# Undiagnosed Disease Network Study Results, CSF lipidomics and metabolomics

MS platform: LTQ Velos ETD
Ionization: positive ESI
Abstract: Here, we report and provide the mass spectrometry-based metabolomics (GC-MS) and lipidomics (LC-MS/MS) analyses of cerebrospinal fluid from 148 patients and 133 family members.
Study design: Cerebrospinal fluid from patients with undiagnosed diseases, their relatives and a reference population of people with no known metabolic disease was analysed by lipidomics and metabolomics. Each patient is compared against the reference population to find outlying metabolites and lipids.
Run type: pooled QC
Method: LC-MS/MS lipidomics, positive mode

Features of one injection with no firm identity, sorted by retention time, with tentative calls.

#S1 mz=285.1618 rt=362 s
229.0994 | 1000 C11H18O3P+ (loss of C4H8) / 173.0366 | 862 C7H10O3P+ / 268.1289 | 97 / 134.1211 | 43 / 267.2166 | 41 / 159.9879 | 31
Annotation: Ion C15H26O3P+, likely [M+H]+ of C15H25O3P; structure open. Confidence 0.74.
Candidates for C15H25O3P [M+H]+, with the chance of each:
dibutoxyphosphorylmethylbenzene, CCCCOP(=O)(Cc1ccccc1)OCCCC: 0.13
not listed: 0.87

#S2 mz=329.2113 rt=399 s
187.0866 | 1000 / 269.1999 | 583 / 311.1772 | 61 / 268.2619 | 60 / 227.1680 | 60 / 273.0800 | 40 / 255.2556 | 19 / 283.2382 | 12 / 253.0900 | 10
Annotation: Composition C21H29O3+; not identified further. This scan alone may not settle the call. Much of the strong signal is not assigned to this ion.

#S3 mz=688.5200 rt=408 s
133.0862 | 1000 C6H13O3+ / 177.1125 | 363 C8H17O4+ / 117.0912 | 133 C6H13O2+ / 257.2481 | 100 C16H33O2+ / 221.1389 | 70 C10H21O5+ / 131.0706 | 56 C6H11O3+ / 301.2745 | 48 C18H37O3+ / 111.1169 | 44 C8H15+ / 97.1012 | 42 C7H13+ / 169.1955 | 40 C12H25+ / 175.0969 | 34 / 671.4951 | 30 / 213.2218 | 26 / 113.1325 | 25 / 688.5261 | 24 C34H74NO12+ precursor / 265.1646 | 23 / 135.1018 | 22 / 161.1175 | 21 / 99.1168 | 21 / 503.3075 | 20 / 309.1919 | 10
Annotation: Tentatively CCCCCCCCCCCCOCCOCCOCCOCCOCCOCCOCCOCCOCCOCCOCCO or a related isomer (C34H70O12, [M+NH4]+). Likely class: Organooxygen compounds. Confidence 0.69.
Candidates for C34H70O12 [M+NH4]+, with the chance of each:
CCCCCCCCCCCCOCCOCCOCCOCCOCCOCCOCCOCCOCCOCCOCCO: 0.69
not listed: 0.31

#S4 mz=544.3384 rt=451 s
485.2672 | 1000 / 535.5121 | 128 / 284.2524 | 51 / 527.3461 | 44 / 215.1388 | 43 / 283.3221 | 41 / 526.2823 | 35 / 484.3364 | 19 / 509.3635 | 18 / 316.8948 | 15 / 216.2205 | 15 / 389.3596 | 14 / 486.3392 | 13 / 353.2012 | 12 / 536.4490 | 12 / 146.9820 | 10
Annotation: Best ion formula, uncertain: C26H52NNaO7P+.

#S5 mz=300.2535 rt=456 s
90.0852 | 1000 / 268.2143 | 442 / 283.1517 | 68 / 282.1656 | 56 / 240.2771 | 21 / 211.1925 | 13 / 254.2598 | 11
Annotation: Best ion formula, uncertain: C17H34NO3+. Much of the strong signal is not assigned to this ion.

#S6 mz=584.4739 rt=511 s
133.0863 | 1000 C6H13O3+ / 177.1125 | 267 C8H17O4+ / 219.1749 | 127 C15H23O+ / 220.1782 | 102 / 117.0913 | 92 C6H13O2+ / 97.1012 | 61 C7H13+ / 111.1171 | 38 / 221.1389 | 30 / 131.0708 | 27 / 371.2280 | 25 / 285.2793 | 24 / 241.2533 | 20 / 125.1327 | 17 / 99.1170 | 16 / 239.1497 | 16 / 283.1749 | 15 / 113.1325 | 13 / 127.1485 | 13 / 327.2019 | 13 / 538.3738 | 13 / 195.1221 | 11 / 175.0986 | 10
Annotation: Ion C30H66NO9+, likely [M+NH4]+ of C30H62O9; structure open. Confidence 0.82.
Candidates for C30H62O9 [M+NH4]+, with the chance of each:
CCCCCCCCCCCCCCOCCOCCOCCOCCOCCOCCOCCOCCO: 0.50
not listed: 0.50

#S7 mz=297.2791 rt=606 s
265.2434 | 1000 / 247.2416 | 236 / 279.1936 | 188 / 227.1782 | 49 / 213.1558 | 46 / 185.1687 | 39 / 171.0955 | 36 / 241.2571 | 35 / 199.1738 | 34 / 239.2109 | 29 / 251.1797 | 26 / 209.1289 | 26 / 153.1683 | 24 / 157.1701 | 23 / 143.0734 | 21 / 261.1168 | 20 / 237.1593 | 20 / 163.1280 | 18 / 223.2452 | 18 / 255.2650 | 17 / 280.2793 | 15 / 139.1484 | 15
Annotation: Best ion formula, uncertain: C19H37O2+. Much of the strong signal is not assigned to this ion.

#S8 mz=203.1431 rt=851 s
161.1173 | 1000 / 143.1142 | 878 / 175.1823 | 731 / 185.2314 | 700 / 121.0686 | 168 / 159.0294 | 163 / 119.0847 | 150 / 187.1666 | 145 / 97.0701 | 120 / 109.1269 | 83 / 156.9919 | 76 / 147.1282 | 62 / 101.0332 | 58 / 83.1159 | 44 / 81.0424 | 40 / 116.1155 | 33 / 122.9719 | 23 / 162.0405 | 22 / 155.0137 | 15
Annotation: Best ion formula, uncertain: C14H19O+. This scan alone may not settle the call. Much of the strong signal is not assigned to this ion.

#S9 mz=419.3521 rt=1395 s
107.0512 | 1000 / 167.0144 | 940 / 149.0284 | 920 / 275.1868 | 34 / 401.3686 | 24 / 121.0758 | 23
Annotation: Best ion formula, uncertain: C27H47O3+. This scan alone may not settle the call. Much of the strong signal is not assigned to this ion.

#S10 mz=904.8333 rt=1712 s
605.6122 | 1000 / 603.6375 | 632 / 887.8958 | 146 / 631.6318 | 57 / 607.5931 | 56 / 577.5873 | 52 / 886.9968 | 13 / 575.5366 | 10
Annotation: Best ion formula, uncertain: C57H110NO6+. Confidence 0.61.

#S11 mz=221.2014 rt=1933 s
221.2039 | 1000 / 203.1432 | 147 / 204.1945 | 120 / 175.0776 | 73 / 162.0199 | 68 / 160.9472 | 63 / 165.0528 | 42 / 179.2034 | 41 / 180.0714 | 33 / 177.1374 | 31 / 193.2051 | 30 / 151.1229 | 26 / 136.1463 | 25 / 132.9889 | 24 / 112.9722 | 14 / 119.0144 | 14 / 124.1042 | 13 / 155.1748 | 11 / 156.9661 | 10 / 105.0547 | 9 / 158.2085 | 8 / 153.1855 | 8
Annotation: Fragments with one fitting formula: 151.1229 C9H15N2+. No confident formula. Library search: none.
